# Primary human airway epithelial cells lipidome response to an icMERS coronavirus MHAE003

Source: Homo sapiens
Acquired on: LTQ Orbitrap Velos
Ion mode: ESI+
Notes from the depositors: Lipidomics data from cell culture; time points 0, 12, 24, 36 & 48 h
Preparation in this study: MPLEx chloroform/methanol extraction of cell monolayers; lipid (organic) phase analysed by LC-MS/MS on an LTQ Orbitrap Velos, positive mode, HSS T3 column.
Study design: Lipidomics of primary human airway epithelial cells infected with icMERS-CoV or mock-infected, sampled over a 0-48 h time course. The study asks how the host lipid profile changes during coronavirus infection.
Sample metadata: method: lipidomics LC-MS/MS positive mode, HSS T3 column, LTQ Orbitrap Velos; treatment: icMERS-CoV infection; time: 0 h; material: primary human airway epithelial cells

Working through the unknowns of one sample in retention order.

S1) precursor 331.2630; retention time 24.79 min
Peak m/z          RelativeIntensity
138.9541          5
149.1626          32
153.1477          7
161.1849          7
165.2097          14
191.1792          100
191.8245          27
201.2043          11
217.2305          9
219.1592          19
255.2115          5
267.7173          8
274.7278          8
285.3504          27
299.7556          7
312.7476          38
Best ion formula, uncertain: C22H35O2+. Much of the strong signal is not assigned to this ion.

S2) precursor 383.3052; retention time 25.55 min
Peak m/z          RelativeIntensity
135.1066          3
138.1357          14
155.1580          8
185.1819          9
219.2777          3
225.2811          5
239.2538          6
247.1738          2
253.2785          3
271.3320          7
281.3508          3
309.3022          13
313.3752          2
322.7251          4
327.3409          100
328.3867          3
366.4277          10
Best ion formula, uncertain: C25H39N2O+. Much of the strong signal is not assigned to this ion.

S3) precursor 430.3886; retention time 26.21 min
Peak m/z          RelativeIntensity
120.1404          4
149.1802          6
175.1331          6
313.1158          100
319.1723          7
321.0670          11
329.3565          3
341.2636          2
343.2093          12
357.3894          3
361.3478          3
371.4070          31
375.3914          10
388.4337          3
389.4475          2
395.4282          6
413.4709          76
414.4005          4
Best ion formula, uncertain: C25H52NO4+. Much of the strong signal is not assigned to this ion.

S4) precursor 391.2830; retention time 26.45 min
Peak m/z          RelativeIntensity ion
95.0855           38                C7H11+
97.1012           31                C7H13+
109.1011          60                C8H13+
111.1169          30                C8H15+
121.1012          30                C9H13+
123.0805          21                C8H11O+
123.1167          55                C9H15+
135.0804          27                C9H11O+
137.0958          27                C9H13O+
137.1324          26                C10H17+
149.1323          25                C11H17+
151.1481          25                C11H19+
163.1481          22                C12H19+
179.1429          26                C12H19O+
306.1815          58                C18H26O4+•
307.1871          27
333.2766          37                C22H37O2+
335.2366          100
Ion C24H39O4+, likely [M+H]+ of C24H38O4; structure open.

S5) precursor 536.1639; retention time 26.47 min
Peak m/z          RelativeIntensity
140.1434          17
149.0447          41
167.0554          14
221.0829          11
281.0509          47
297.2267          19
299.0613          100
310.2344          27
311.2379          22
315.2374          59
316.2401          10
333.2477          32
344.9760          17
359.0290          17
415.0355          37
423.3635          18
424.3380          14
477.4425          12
Small ions: 140.1434 C9H18N+.

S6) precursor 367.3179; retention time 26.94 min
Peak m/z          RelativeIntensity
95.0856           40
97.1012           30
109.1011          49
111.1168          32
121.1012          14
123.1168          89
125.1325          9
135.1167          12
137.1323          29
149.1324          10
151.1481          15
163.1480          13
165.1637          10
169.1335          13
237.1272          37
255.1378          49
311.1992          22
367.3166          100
Small ions: 165.1637 C12H21+, 163.1480 C12H19+, 151.1481 C11H19+, 149.1324 C11H17+, 137.1323 C10H17+, 135.1167 C10H15+, 125.1325 C9H17+, 123.1168 C9H15+, 121.1012 C9H13+, 111.1168 C8H15+, 109.1011 C8H13+, 97.1012 C7H13+, 95.0856 C7H11+.

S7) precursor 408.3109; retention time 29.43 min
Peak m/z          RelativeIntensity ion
95.0855           54                C7H11+
97.1012           30                C7H13+
107.0855          19                C8H11+
109.1011          82                C8H13+
111.1168          31                C8H15+
121.1010          33                C9H13+
123.1167          100               C9H15+
135.1167          31                C10H15+
136.0424          53
137.1323          27                C10H17+
149.1325          37                C11H17+
151.1479          25                C11H19+
163.1471          18                C12H19+
222.1460          42
348.2290          23                C21H32O4+•
389.3462          20
389.3876          20
390.3373          33
Best ion formula, uncertain: C24H42NO4+. A better scan would help confirm this.
Possible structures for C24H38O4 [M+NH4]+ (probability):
  Dioctyl Phthalate, CCCCCCCCOC(=O)c1ccccc1C(=O)OCCCCCCCC 13%
  none of these 87%

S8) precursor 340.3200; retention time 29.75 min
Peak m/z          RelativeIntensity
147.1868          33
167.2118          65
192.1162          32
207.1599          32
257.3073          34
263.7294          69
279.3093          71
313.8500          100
Best ion formula, uncertain: C21H42NO2+. Much of the strong signal is not assigned to this ion.

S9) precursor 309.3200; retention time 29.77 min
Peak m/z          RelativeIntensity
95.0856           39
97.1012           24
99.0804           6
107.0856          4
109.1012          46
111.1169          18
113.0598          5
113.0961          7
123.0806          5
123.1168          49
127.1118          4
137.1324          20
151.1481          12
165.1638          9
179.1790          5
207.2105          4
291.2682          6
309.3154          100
Small ions: 109.1012 C8H13+, 107.0856 C8H11+, 97.1012 C7H13+, 95.0856 C7H11+.

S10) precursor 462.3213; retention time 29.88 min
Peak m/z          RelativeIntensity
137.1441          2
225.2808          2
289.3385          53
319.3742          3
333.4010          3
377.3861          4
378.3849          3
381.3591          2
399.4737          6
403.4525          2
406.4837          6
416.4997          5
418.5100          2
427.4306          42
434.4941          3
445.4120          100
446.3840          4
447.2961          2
Best ion formula, uncertain: C27H44NO5+. A better scan would help confirm this. Much of the strong signal is not assigned to this ion.

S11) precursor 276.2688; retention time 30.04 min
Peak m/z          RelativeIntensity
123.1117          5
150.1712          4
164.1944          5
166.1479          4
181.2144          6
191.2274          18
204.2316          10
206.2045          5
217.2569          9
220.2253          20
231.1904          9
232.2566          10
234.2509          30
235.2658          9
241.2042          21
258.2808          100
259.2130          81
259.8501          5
Best ion formula, uncertain: C19H34N+. A better scan would help confirm this. Much of the strong signal is not assigned to this ion.

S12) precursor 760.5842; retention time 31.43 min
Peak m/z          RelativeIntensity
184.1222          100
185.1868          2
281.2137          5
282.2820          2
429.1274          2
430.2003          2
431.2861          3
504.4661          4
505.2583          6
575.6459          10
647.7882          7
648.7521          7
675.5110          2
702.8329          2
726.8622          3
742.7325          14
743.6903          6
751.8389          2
The ion is C42H83NO8P+. Much of the strong signal is not assigned to this ion.

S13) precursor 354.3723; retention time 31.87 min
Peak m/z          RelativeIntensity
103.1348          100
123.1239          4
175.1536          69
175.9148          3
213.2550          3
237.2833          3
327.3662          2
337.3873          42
Best ion formula, uncertain: C23H48NO+. A better scan would help confirm this. Much of the strong signal is not assigned to this ion.

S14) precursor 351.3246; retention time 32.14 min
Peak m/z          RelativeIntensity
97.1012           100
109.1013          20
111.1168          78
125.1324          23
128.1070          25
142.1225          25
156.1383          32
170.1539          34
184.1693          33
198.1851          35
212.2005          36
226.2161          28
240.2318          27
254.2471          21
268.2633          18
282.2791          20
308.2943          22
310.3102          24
Best ion formula, uncertain: C23H43O2+. Much of the strong signal is not assigned to this ion.

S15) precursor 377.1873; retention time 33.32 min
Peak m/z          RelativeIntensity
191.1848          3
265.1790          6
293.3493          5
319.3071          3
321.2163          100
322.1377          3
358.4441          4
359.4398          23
Tentative formulas, best first: C20H29N2O3S+ 0.08.

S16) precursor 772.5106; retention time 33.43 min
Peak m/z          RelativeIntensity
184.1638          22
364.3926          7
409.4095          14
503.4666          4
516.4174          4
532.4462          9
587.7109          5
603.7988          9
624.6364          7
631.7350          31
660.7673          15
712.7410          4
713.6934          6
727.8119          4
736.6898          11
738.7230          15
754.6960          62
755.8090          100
Best ion formula, uncertain: C41H75NO10P+. Much of the strong signal is not assigned to this ion.

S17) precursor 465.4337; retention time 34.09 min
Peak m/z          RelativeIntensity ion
95.0856           27                C7H11+
97.1012           24                C7H13+
109.1012          63                C8H13+
111.0805          16                C7H11O+
111.1169          24                C8H15+
121.1011          11                C9H13+
123.1168          44                C9H15+
125.1324          12                C9H17+
137.1324          23                C10H17+
139.1116          11                C9H15O+
149.1325          13                C11H17+
151.1481          37                C11H19+
163.1481          16                C12H19+
165.1636          11                C12H21+
177.1638          10                C13H21+
191.1794          14                C14H23+
429.4092          16                C30H53O+
447.4194          100               C30H55O2+
Ion C30H57O3+, likely [M+H]+ of C30H56O3; structure open.

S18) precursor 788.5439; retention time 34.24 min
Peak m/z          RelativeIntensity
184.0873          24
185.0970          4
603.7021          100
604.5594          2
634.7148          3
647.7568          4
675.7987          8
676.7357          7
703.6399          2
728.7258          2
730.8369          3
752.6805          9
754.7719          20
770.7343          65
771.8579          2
Best ion formula, uncertain: C42H79NO10P+. Much of the strong signal is not assigned to this ion.

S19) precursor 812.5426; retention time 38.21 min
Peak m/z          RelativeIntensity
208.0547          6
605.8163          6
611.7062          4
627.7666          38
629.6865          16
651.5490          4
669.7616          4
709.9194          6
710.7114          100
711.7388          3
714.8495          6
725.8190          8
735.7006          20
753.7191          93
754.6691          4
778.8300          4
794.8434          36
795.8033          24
Best ion formula, uncertain: C44H79NO10P+. Much of the strong signal is not assigned to this ion.

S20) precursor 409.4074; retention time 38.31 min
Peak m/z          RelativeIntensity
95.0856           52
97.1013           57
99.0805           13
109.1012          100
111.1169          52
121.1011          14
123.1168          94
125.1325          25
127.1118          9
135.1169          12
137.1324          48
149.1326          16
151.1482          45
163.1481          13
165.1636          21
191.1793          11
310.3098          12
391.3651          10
Small ions: 165.1636 C12H21+, 163.1481 C12H19+, 151.1482 C11H19+, 149.1326 C11H17+, 137.1324 C10H17+, 135.1169 C10H15+, 125.1325 C9H17+, 123.1168 C9H15+, 121.1011 C9H13+, 111.1169 C8H15+, 109.1012 C8H13+, 97.1013 C7H13+, 95.0856 C7H11+.

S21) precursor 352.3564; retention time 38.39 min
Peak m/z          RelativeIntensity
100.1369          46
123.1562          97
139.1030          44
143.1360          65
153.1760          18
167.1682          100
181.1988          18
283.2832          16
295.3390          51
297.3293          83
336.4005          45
The ion is C23H46NO+. A better scan would help confirm this. Much of the strong signal is not assigned to this ion.

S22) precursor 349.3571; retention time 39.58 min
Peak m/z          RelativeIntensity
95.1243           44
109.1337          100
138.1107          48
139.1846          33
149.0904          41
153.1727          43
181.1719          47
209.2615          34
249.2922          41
Best ion formula, uncertain: C23H45N2+. A better scan would help confirm this. Much of the strong signal is not assigned to this ion.

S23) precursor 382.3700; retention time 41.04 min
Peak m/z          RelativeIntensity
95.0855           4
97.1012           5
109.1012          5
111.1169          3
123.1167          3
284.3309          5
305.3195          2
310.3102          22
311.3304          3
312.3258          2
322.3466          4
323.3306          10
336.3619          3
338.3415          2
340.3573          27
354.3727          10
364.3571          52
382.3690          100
Small ions: 111.1169 C8H15+, 109.1012 C8H13+, 97.1012 C7H13+, 95.0855 C7H11+.

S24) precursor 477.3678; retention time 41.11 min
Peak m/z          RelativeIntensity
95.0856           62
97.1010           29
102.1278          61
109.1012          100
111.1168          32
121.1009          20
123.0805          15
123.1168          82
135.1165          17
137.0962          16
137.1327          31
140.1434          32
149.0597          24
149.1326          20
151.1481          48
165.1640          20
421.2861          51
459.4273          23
Small ions: 165.1640 C12H21+, 151.1481 C11H19+, 149.1326 C11H17+, 140.1434 C9H18N+, 137.1327 C10H17+, 135.1165 C10H15+, 123.1168 C9H15+, 121.1009 C9H13+, 111.1168 C8H15+, 109.1012 C8H13+, 102.1278 C6H16N+, 97.1010 C7H13+, 95.0856 C7H11+. Tentative formulas, best first: C28H49N2O4+ 0.45.

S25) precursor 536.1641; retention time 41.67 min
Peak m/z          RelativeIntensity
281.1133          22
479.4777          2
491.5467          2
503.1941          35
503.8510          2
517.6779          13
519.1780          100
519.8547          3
Likely siloxane background ion. A better scan would help confirm this.
